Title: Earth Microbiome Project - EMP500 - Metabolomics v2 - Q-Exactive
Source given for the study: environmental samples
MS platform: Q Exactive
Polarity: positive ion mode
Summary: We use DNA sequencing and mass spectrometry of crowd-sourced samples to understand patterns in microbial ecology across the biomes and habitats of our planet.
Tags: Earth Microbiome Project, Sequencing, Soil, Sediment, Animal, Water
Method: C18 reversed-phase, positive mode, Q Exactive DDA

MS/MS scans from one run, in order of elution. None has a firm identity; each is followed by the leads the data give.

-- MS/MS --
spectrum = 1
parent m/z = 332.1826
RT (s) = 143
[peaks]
72.081 [0.88] = C4H10N+
74.060 [0.40] = C3H8NO+
86.097 [1.00] = C5H12N+
128.107 [0.35] = C7H14NO+
146.118 [0.62] = C7H16NO2+
159.076 [0.17] = C6H11N2O3+
173.128 [0.59] = C8H17N2O2+
187.144 [0.17] = C9H19N2O2+
201.123 [0.48] = C9H17N2O3+
233.150 [0.37] = C10H21N2O4+
-> Tentative composition C14H26N3O6+.

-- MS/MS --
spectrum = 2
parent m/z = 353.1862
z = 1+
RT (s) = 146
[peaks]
116.071 [0.15] = C5H10NO2+
150.128 [0.16] = C10H16N+
158.060 [0.12] = C10H8NO+
160.076 [0.14] = C10H10NO+
176.107 [0.14] = C11H14NO+
208.133 [0.45] = C12H18NO2+
210.076 [0.22]
293.165 [0.68] = C19H21N2O+
321.160 [0.73] = C20H21N2O2+
353.187 [1.00] = C21H25N2O3+ precursor
-> Ion C21H25N2O3+, likely [M+H]+ of C21H24N2O3; structure open.
Candidates for C21H24N2O3 [M+H]+, with the chance of each: 0.07 CCC1=CC2CN3CCC4(O)C(=Nc5ccccc54)C(C(=O)OC)(C2)C13; 0.03 CC=C1CC2CN3CCC4(Nc5ccccc5C4=O)C(C(=O)OC)(C2)C13 (in silico); 0.03 CCC1=CC2CN3CCC4(C(=O)Nc5ccccc54)C(C(=O)OC)(C2)C13 (in silico); 0.87 none of these

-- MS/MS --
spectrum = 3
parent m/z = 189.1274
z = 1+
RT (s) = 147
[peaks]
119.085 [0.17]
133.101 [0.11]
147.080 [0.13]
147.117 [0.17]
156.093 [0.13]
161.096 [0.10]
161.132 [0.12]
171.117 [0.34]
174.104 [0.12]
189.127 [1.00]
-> Mass differences fit H2O to 171.117, CO to 161.132, C2H4 to 161.096, C3H6 to 147.080. Small ions: 171.117 C13H15+, 161.132 C12H17+, 119.085 C9H11+. No formula scored well. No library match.

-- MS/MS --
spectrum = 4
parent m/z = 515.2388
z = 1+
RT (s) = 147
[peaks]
85.029 [0.30] = C4H5O2+
97.029 [0.16] = C5H5O2+
144.081 [0.16] = C10H10N+
158.096 [0.38] = C11H12N+
166.086 [0.95] = C9H12NO2+
170.096 [0.27] = C12H12N+
323.175 [0.22] = C20H23N2O2+
337.190 [0.15] = C21H25N2O2+
353.186 [0.52] = C21H25N2O3+
515.238 [1.00] = C27H35N2O8+ precursor
-> [M+H]+ of C27H34N2O8; a weak lead is CC=C1CN2C3CC1C(COC1OC(CO)C(O)C(O)C1O)(C(=O)OC)C2Cc1c3[nH]c2ccccc12 or something close to it.
Candidates for C27H34N2O8 [M+H]+, with the chance of each: 0.52 CC=C1CN2C3CC1C(COC1OC(CO)C(O)C(O)C1O)(C(=O)OC)C2Cc1c3[nH]c2ccccc12; 0.48 none of these

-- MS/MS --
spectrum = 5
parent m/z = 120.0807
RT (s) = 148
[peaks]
56.050 [0.28] = C3H6N+
57.034 [0.02]
74.060 [0.47]
84.044 [0.02]
91.054 [0.03] = C7H7+
92.058 [0.01]
93.070 [0.09] = C7H9+
102.055 [0.11]
103.054 [0.30] = C8H7+
120.081 [1.00] = C8H10N+ precursor
-> The ion is C8H10N+.

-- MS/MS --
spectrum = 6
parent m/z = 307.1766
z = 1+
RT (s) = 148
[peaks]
70.065 [0.27] = C4H8N+
71.049 [0.10] = C4H7O+
91.054 [0.15] = C7H7+
115.087 [0.11] = C5H11N2O+
130.086 [0.22] = C6H12NO2+
172.108 [0.52] = C7H14N3O2+
247.144 [0.20] = C14H19N2O2+
248.128 [0.51] = C14H18NO3+
290.150 [0.31] = C15H20N3O3+
307.177 [1.00] = C15H23N4O3+ precursor
-> Tentatively COC(=O)C(CCCN=C(N)N)NC(=O)Cc1ccccc1 (C15H22N4O3, [M+H]+). Class: Carboxylic acids and derivatives.
Candidates for C15H22N4O3 [M+H]+, with the chance of each: 0.59 COC(=O)C(CCCN=C(N)N)NC(=O)Cc1ccccc1; 0.41 none of these

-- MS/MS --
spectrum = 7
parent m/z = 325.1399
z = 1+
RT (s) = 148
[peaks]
69.034 [0.10] = C4H5O+
71.049 [0.06] = C4H7O+
81.034 [0.15] = C5H5O+
99.044 [0.08] = C5H7O2+
117.055 [0.03]
173.071 [0.02]
175.087 [0.06] = C10H11N2O+
191.081 [1.00] = C10H11N2O2+
307.128 [0.32] = C15H19N2O5+
325.138 [0.14] = C15H21N2O6+ precursor
-> Likely Quinoxalinedione + 2Methyl +, Cc1cc2[nH]c(=O)c(=O)n(CC(O)C(O)C(O)CO)c2cc1C (C15H20N2O6, [M+H]+). Class: Diazanaphthalenes.
Candidates for C15H20N2O6 [M+H]+, with the chance of each: 0.84 Quinoxalinedione + 2Methyl +, Cc1cc2[nH]c(=O)c(=O)n(CC(O)C(O)C(O)CO)c2cc1C; 0.16 none of these

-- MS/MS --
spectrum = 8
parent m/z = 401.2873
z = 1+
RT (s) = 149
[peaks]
70.065 [0.43] = C4H8N+
86.097 [0.18] = C5H12N+
112.087 [0.16] = C5H10N3+
157.108 [0.12] = C6H13N4O+
174.055 [0.12] = C10H8NO2+
211.156 [0.12]
225.171 [0.20] = C11H21N4O+
288.203 [0.18] = C12H26N5O3+
384.261 [0.13] = C18H34N5O4+
401.287 [1.00] = C18H37N6O4+ precursor
-> [M+H]+ of C18H36N6O4; a weak lead is Arg-Ile-Ile, CCC(C)C(NC(=O)C(NC(=O)C(N)CCCN=C(N)N)C(C)CC)C(=O)O or something close to it. Class: Polypeptides.
Candidates for C18H36N6O4 [M+H]+, with the chance of each: 0.05 Arg-Ile-Ile, CCC(C)C(NC(=O)C(NC(=O)C(N)CCCN=C(N)N)C(C)CC)C(=O)O; 0.05 Arg-Leu-Leu, CC(C)CC(NC(=O)C(CC(C)C)NC(=O)C(N)CCCN=C(N)N)C(=O)O; 0.04 Arg-Leu-Ile, CCC(C)C(NC(=O)C(CC(C)C)NC(=O)C(N)CCCN=C(N)N)C(=O)O; 0.86 none of these

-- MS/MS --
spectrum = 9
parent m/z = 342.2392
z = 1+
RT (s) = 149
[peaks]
70.065 [0.13] = C4H8N+
72.081 [0.07] = C4H10N+
86.097 [1.00] = C5H12N+
113.035 [0.03]
116.071 [0.81] = C5H10NO2+
132.102 [0.05] = C6H14NO2+
199.180 [0.41] = C11H23N2O+
227.175 [0.16] = C12H23N2O2+
229.155 [0.05] = C11H21N2O3+
324.164 [0.03]
-> [M+H]+ of C17H31N3O4; a weak lead is Ile-Ile-Pro, CCC(C)C(N)C(=O)NC(C(=O)N1CCCC1C(=O)O)C(C)CC or something close to it. Class: Carboxylic acids and derivatives.
Candidates for C17H31N3O4 [M+H]+, with the chance of each: 0.25 Ile-Ile-Pro, CCC(C)C(N)C(=O)NC(C(=O)N1CCCC1C(=O)O)C(C)CC; 0.08 Ile-Leu-Pro, CCC(C)C(N)C(=O)NC(CC(C)C)C(=O)N1CCCC1C(=O)O; 0.05 Leu-Ile-Pro, CCC(C)C(NC(=O)C(N)CC(C)C)C(=O)N1CCCC1C(=O)O; 0.05 Leu-Leu-Pro, CC(C)CC(N)C(=O)NC(CC(C)C)C(=O)N1CCCC1C(=O)O; 0.57 none of these

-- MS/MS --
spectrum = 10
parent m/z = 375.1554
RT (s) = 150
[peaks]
72.081 [0.07] = C4H10N+
86.096 [0.14] = C5H12N+
87.100 [0.04]
200.184 [0.03]
285.160 [0.05] = C17H21N2O2+
298.132 [0.03]
313.154 [0.34] = C18H21N2O3+
331.165 [0.93] = C18H23N2O4+
357.144 [1.00] = C19H21N2O5+
375.155 [0.72] = C19H23N2O6+ precursor
-> Ion C19H23N2O6+, likely [M+H]+ of C19H22N2O6; structure open.

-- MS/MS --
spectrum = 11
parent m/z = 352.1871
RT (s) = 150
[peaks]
72.081 [0.24] = C4H10N+
86.097 [0.20] = C5H12N+
120.081 [0.38] = C8H10N+
136.076 [1.00] = C8H10NO+
159.113 [0.37] = C7H15N2O2+
166.086 [0.13] = C9H12NO2+
176.107 [0.16] = C11H14NO+
187.108 [0.12] = C8H15N2O3+
221.093 [0.10]
221.128 [0.22] = C12H17N2O2+
-> [M+H]+ of C17H25N3O5; a weak lead is Val-Ser-Phe, CC(C)C(N)C(=O)NC(CO)C(=O)NC(Cc1ccccc1)C(=O)O or something close to it. Class: Polypeptides.
Candidates for C17H25N3O5 [M+H]+, with the chance of each: 0.65 Val-Ser-Phe, CC(C)C(N)C(=O)NC(CO)C(=O)NC(Cc1ccccc1)C(=O)O; 0.04 Ser-Val-Phe, CC(C)C(NC(=O)C(N)CO)C(=O)NC(Cc1ccccc1)C(=O)O; 0.31 none of these

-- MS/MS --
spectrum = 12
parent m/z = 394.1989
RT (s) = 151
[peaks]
72.081 [0.56] = C4H10N+
86.096 [0.16] = C5H12N+
120.081 [1.00] = C8H10N+
148.060 [0.08] = C5H10NO4+
150.055 [0.06] = C8H8NO2+
185.165 [0.13] = C10H21N2O+
214.053 [0.06]
219.149 [0.49] = C13H19N2O+
247.145 [0.09]
249.090 [0.06] = C17H13O2+
-> Ion C19H28N3O6+, likely [M+H]+ of C19H27N3O6; structure open.
Candidates for C19H27N3O6 [M+H]+, with the chance of each: 0.23 Phe-Val-Glu, CC(C)C(NC(=O)C(N)Cc1ccccc1)C(=O)NC(CCC(=O)O)C(=O)O; 0.05 Val-Phe-Glu, CC(C)C(N)C(=O)NC(Cc1ccccc1)C(=O)NC(CCC(=O)O)C(=O)O; 0.72 none of these

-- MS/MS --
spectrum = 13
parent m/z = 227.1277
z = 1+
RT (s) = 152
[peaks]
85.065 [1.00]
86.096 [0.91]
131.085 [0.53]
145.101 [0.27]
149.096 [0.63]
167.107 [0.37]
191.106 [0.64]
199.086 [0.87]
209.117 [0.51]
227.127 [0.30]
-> Mass differences fit H2O to 209.117, 2 H2O to 191.106, C2H4O2 to 167.107. Small ions: 149.096 C10H13O+, 86.096 C5H12N+, 85.065 C5H9O+. No formula scored well. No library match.

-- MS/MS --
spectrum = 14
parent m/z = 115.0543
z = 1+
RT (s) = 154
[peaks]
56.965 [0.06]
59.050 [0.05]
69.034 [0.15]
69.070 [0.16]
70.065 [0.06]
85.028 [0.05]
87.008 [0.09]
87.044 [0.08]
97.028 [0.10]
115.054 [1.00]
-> No formula scored well. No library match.

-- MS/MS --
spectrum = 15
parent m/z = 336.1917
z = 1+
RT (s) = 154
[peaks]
70.065 [0.03]
72.081 [0.86] = C4H10N+
86.096 [0.03]
120.081 [0.29] = C8H10N+
143.118 [1.00] = C7H15N2O+
166.086 [0.29] = C9H12NO2+
171.113 [0.35] = C8H15N2O2+
193.106 [0.04]
237.123 [0.07] = C12H17N2O3+
253.153 [0.06]
-> [M+H]+ of C17H25N3O4; a weak lead is Ala-Val-Phe, CC(N)C(=O)NC(C(=O)NC(Cc1ccccc1)C(=O)O)C(C)C or something close to it. Class: Polypeptides.
Candidates for C17H25N3O4 [M+H]+, with the chance of each: 0.25 Ala-Val-Phe, CC(N)C(=O)NC(C(=O)NC(Cc1ccccc1)C(=O)O)C(C)C; 0.07 Val-Ala-Phe, CC(NC(=O)C(N)C(C)C)C(=O)NC(Cc1ccccc1)C(=O)O; 0.68 none of these

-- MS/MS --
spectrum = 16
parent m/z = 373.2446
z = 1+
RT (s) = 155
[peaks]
83.060 [0.18] = C4H7N2+
86.097 [1.00] = C5H12N+
113.034 [0.33] = C4H5N2O2+
129.066 [0.33] = C5H9N2O2+
132.102 [0.76] = C6H14NO2+
196.144 [0.83] = C10H18N3O+
197.128 [0.57] = C10H17N2O2+
214.155 [0.39] = C10H20N3O2+
224.139 [0.24] = C11H18N3O2+
355.233 [0.32] = C17H31N4O4+
-> [M+H]+ of C17H32N4O5; a weak lead is Gln-Leu-Ile, CCC(C)C(NC(=O)C(CC(C)C)NC(=O)C(N)CCC(N)=O)C(=O)O or something close to it.
Candidates for C17H32N4O5 [M+H]+, with the chance of each: 0.08 Gln-Ile-Leu, CCC(C)C(NC(=O)C(N)CCC(N)=O)C(=O)NC(CC(C)C)C(=O)O; 0.05 Gln-Leu-Ile, CCC(C)C(NC(=O)C(CC(C)C)NC(=O)C(N)CCC(N)=O)C(=O)O; 0.05 Gln-Leu-Leu, CC(C)CC(NC(=O)C(CC(C)C)NC(=O)C(N)CCC(N)=O)C(=O)O; 0.82 none of these

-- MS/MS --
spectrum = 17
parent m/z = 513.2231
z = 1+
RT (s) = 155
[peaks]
81.070 [0.14] = C6H9+
85.028 [0.17] = C4H5O2+
105.070 [1.00] = C8H9+
133.065 [0.31] = C9H9O+
165.091 [0.16] = C10H13O2+
168.080 [0.17] = C12H10N+
169.076 [0.48] = C11H9N2+
319.145 [0.39] = C20H19N2O2+
351.170 [0.51] = C21H23N2O3+
513.222 [0.42] = C27H33N2O8+ precursor
-> Tentative composition C27H33N2O8+.

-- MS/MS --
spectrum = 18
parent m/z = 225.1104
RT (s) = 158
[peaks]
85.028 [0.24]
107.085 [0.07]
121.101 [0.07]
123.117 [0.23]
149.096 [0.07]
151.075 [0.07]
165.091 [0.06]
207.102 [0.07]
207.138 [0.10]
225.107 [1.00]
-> Small ions: 165.091 C10H13O2+, 151.075 C9H11O2+, 149.096 C10H13O+, 123.117 C9H15+, 107.085 C8H11+, 85.028 C4H5O2+. No formula scored well. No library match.

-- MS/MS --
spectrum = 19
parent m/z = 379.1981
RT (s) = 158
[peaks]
72.081 [0.08] = C4H10N+
120.081 [1.00] = C8H10N+
129.102 [0.06] = C6H13N2O+
180.102 [0.07] = C10H14NO2+
215.103 [0.06] = C9H15N2O4+
217.097 [0.13] = C12H13N2O2+
232.129 [0.07] = C9H18N3O4+
245.092 [0.07] = C13H13N2O3+
262.119 [0.15] = C13H16N3O3+
316.165 [0.10] = C17H22N3O3+
-> Likely Phe-Asn-Val, CC(C)C(NC(=O)C(CC(N)=O)NC(=O)C(N)Cc1ccccc1)C(=O)O or a close isomer (C18H26N4O5, [M+H]+). Class: Polypeptides.
Candidates for C18H26N4O5 [M+H]+, with the chance of each: 0.72 Phe-Asn-Val, CC(C)C(NC(=O)C(CC(N)=O)NC(=O)C(N)Cc1ccccc1)C(=O)O; 0.28 none of these

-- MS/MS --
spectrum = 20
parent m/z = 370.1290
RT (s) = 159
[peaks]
70.065 [0.02]
87.044 [0.24] = C4H7O2+
120.081 [0.05] = C8H10N+
132.081 [0.44] = C9H10N+
218.118 [0.58] = C13H16NO2+
266.081 [0.03]
284.092 [0.21]
352.176 [0.01]
370.129 [1.00] = C15H25NNaO6S+ precursor
-> Tentative composition C15H25NNaO6S+. Another ion of the same compound would help confirm this.

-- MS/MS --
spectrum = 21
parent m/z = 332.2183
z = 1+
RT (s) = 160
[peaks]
60.045 [0.07] = C2H6NO+
86.096 [0.44] = C5H12N+
87.055 [0.08] = C3H7N2O+
128.107 [0.06] = C7H14NO+
132.102 [0.04] = C6H14NO2+
173.128 [1.00] = C8H17N2O2+
201.123 [0.17] = C9H17N2O3+
314.196 [0.06]
-> [M+H]+ of C15H29N3O5; a weak lead is Ser-Ile-Leu, CCC(C)C(NC(=O)C(N)CO)C(=O)NC(CC(C)C)C(=O)O or something close to it. Class: Carboxylic acids and derivatives.
Candidates for C15H29N3O5 [M+H]+, with the chance of each: 0.16 Ser-Ile-Ile, CCC(C)C(NC(=O)C(NC(=O)C(N)CO)C(C)CC)C(=O)O; 0.10 Ser-Ile-Leu, CCC(C)C(NC(=O)C(N)CO)C(=O)NC(CC(C)C)C(=O)O; 0.04 Ser-Leu-Leu, CC(C)CC(NC(=O)C(CC(C)C)NC(=O)C(N)CO)C(=O)O; 0.04 Ser-Leu-Ile, CCC(C)C(NC(=O)C(CC(C)C)NC(=O)C(N)CO)C(=O)O; 0.66 none of these

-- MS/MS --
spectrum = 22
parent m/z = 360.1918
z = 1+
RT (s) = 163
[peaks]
70.065 [0.43] = C4H8N+
86.097 [1.00] = C5H12N+
120.081 [0.15] = C8H10N+
132.102 [0.09] = C6H14NO2+
183.113 [0.11] = C9H15N2O2+
201.123 [0.59] = C9H17N2O3+
213.123 [0.24] = C10H17N2O3+
217.134 [0.14] = C13H17N2O+
229.118 [0.18] = C10H17N2O4+
245.128 [0.10] = C14H17N2O2+
-> [M+H]+ of C19H25N3O4; a weak lead is Phe-Pro-Pro, NC(Cc1ccccc1)C(=O)N1CCCC1C(=O)N1CCCC1C(=O)O or something close to it. Class: Polypeptides. A better scan would help confirm this.
Candidates for C19H25N3O4 [M+H]+, with the chance of each: 0.67 Phe-Pro-Pro, NC(Cc1ccccc1)C(=O)N1CCCC1C(=O)N1CCCC1C(=O)O; 0.33 none of these

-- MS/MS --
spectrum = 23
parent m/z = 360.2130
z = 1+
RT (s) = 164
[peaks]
70.065 [0.14] = C4H8N+
86.096 [1.00] = C5H12N+
132.102 [0.09] = C6H14NO2+
141.102 [0.06] = C7H13N2O+
156.102 [0.08] = C8H14NO2+
183.113 [0.12] = C9H15N2O2+
201.123 [0.73] = C9H17N2O3+
213.123 [0.09] = C10H17N2O3+
229.118 [0.19] = C10H17N2O4+
247.128 [0.08] = C10H19N2O5+
-> [M+H]+ of C16H29N3O6; a weak lead is Leu-Asp-Ile, CCC(C)C(NC(=O)C(CC(=O)O)NC(=O)C(N)CC(C)C)C(=O)O or something close to it.
Candidates for C16H29N3O6 [M+H]+, with the chance of each: 0.13 Ile-Asp-Ile, CCC(C)C(N)C(=O)NC(CC(=O)O)C(=O)NC(C(=O)O)C(C)CC; 0.08 Leu-Asp-Ile, CCC(C)C(NC(=O)C(CC(=O)O)NC(=O)C(N)CC(C)C)C(=O)O; 0.06 Ile-Asp-Leu, CCC(C)C(N)C(=O)NC(CC(=O)O)C(=O)NC(CC(C)C)C(=O)O; 0.06 Leu-Asp-Leu, CC(C)CC(N)C(=O)NC(CC(=O)O)C(=O)NC(CC(C)C)C(=O)O; 0.67 none of these

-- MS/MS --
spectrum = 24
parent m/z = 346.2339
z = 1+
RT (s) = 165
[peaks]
74.060 [0.23] = C3H8NO+
86.096 [1.00] = C5H12N+
101.071 [0.07] = C4H9N2O+
132.102 [0.12] = C6H14NO2+
142.123 [0.21] = C8H16NO+
152.107 [0.04] = C9H14NO+
187.144 [0.84] = C9H19N2O2+
197.128 [0.05] = C10H17N2O2+
215.139 [0.39] = C10H19N2O3+
233.149 [0.30] = C10H21N2O4+
-> [M+H]+ of C16H31N3O5; a weak lead is Thr-Leu-Ile, CCC(C)C(NC(=O)C(CC(C)C)NC(=O)C(N)C(C)O)C(=O)O or something close to it. Class: Polypeptides.
Candidates for C16H31N3O5 [M+H]+, with the chance of each: 0.13 Thr-Ile-Ile, CCC(C)C(NC(=O)C(NC(=O)C(N)C(C)O)C(C)CC)C(=O)O; 0.07 Thr-Ile-Leu, CCC(C)C(NC(=O)C(N)C(C)O)C(=O)NC(CC(C)C)C(=O)O; 0.05 Thr-Leu-Ile, CCC(C)C(NC(=O)C(CC(C)C)NC(=O)C(N)C(C)O)C(=O)O; 0.75 none of these

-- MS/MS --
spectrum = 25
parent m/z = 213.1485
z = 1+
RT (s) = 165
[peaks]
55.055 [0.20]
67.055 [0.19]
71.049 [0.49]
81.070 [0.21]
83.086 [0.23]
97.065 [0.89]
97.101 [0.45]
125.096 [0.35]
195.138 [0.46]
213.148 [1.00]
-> Mass differences fit H2O to 195.138. Small ions: 125.096 C8H13O+, 97.101 C7H13+, 97.065 C6H9O+, 83.086 C6H11+, 81.070 C6H9+, 71.049 C4H7O+, 67.055 C5H7+, 55.055 C4H7+. No formula scored well. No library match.

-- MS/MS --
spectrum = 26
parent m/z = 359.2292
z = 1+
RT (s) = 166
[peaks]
86.097 [1.00] = C5H12N+
132.102 [0.11] = C6H14NO2+
141.102 [0.09] = C7H13N2O+
143.118 [0.12] = C7H15N2O+
155.118 [0.14] = C8H15N2O+
183.113 [0.18] = C9H15N2O2+
184.169 [0.10] = C11H22NO+
200.139 [0.53] = C9H18N3O2+
228.134 [0.24] = C10H18N3O3+
246.145 [0.08] = C10H20N3O4+
-> [M+H]+ of C16H30N4O5; a weak lead is Leu-Asn-Ile, CCC(C)C(NC(=O)C(CC(N)=O)NC(=O)C(N)CC(C)C)C(=O)O or something close to it.
Candidates for C16H30N4O5 [M+H]+, with the chance of each: 0.15 Leu-Asn-Ile, CCC(C)C(NC(=O)C(CC(N)=O)NC(=O)C(N)CC(C)C)C(=O)O; 0.12 Ile-Asn-Ile, CCC(C)C(N)C(=O)NC(CC(N)=O)C(=O)NC(C(=O)O)C(C)CC; 0.07 Ile-Asn-Leu, CCC(C)C(N)C(=O)NC(CC(N)=O)C(=O)NC(CC(C)C)C(=O)O; 0.06 Leu-Asn-Leu, CC(C)CC(N)C(=O)NC(CC(N)=O)C(=O)NC(CC(C)C)C(=O)O; 0.60 none of these

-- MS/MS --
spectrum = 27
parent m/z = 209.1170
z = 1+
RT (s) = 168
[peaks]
107.085 [0.51] = C8H11+
121.101 [0.30]
131.085 [0.56] = C10H11+
135.080 [0.26] = C9H11O+
145.101 [0.32] = C11H13+
149.096 [0.77] = C10H13O+
163.112 [0.42] = C11H15O+
167.070 [0.40] = C9H11O3+
191.106 [0.40] = C12H15O2+
209.117 [1.00] = C12H17O3+ precursor
-> [M+H-H2O]+ of C12H18O4; a weak lead is 12-hydroxyjasmonic acid, O=C(O)CC1CCC(=O)C1CC=CCCO or something close to it.
Candidates for C12H18O4 [M+H-H2O]+, with the chance of each: 0.17 12-hydroxyjasmonic acid, O=C(O)CC1CCC(=O)C1CC=CCCO; 0.06 4'-hydroxyjasmonic acid, CC(O)C=CCC1C(=O)CCC1CC(=O)O; 0.77 none of these

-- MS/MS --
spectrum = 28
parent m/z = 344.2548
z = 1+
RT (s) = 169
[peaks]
72.081 [0.38] = C4H10N+
86.096 [1.00] = C5H12N+
132.102 [0.02]
185.165 [0.66] = C10H21N2O+
199.180 [0.09] = C11H23N2O+
213.160 [0.19] = C11H21N2O2+
245.186 [0.05] = C12H25N2O3+
-> [M+H]+ of C17H33N3O4; a weak lead is Val-Leu-Ile, CCC(C)C(NC(=O)C(CC(C)C)NC(=O)C(N)C(C)C)C(=O)O or something close to it. Class: Polypeptides.
Candidates for C17H33N3O4 [M+H]+, with the chance of each: 0.06 Val-Ile-Ile, CCC(C)C(NC(=O)C(NC(=O)C(N)C(C)C)C(C)CC)C(=O)O; 0.04 Val-Ile-Leu, CCC(C)C(NC(=O)C(N)C(C)C)C(=O)NC(CC(C)C)C(=O)O; 0.03 Val-Leu-Ile, CCC(C)C(NC(=O)C(CC(C)C)NC(=O)C(N)C(C)C)C(=O)O; 0.87 none of these

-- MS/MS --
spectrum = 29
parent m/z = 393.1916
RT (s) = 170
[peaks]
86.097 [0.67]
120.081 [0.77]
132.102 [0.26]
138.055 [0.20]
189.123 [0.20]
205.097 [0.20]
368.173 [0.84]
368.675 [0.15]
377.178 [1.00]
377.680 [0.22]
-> Small ions: 138.055 C7H8NO2+, 132.102 C6H14NO2+, 120.081 C8H10N+, 86.097 C5H12N+. No formula scored well. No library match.

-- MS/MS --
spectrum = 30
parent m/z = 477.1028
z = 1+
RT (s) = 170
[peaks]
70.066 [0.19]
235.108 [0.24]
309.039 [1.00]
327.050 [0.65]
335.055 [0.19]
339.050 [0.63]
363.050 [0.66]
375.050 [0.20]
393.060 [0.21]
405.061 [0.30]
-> Small ions: 70.066 C4H8N+. No formula scored well. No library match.

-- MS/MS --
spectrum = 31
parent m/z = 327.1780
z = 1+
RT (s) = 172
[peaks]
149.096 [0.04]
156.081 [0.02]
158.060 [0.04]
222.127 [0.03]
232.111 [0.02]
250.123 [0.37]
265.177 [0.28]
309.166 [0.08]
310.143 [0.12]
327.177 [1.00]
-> Tentative composition C16H24N4NaO2+. Another ion of the same compound would help confirm this.

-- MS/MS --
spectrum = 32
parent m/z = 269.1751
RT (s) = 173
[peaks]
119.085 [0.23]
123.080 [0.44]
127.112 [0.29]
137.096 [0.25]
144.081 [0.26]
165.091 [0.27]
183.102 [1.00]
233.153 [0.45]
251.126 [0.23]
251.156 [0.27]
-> Mass differences fit 2 H2O to 233.153. Small ions: 144.081 C10H10N+, 137.096 C9H13O+, 127.112 C8H15O+, 123.080 C8H11O+, 119.085 C9H11+. Tentative formulas, best first: C15H25O4+ 0.41. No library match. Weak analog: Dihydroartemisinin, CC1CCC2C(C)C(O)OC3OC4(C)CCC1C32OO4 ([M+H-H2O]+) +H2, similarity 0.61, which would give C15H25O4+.

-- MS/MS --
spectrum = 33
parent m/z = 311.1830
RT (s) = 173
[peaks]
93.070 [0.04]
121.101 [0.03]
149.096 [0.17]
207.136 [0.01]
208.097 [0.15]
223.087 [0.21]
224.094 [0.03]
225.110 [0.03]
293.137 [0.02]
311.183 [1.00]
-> Tentative composition C15H28NaO5+. A better scan would help confirm this.

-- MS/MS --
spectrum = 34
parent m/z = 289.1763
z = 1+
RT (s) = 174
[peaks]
60.045 [0.28] = C2H6NO+
61.040 [0.14]
85.040 [1.00] = C3H5N2O+
87.055 [0.24] = C3H7N2O+
97.101 [0.24] = C7H13+
125.096 [0.24] = C8H13O+
133.101 [0.16]
196.133 [0.37] = C11H18NO2+
235.144 [0.13] = C13H19N2O2+
289.176 [0.91] = C13H25N2O5+ precursor
-> Tentative composition C13H25N2O5+. Class: Carboxylic acids and derivatives. A better scan would help confirm this.
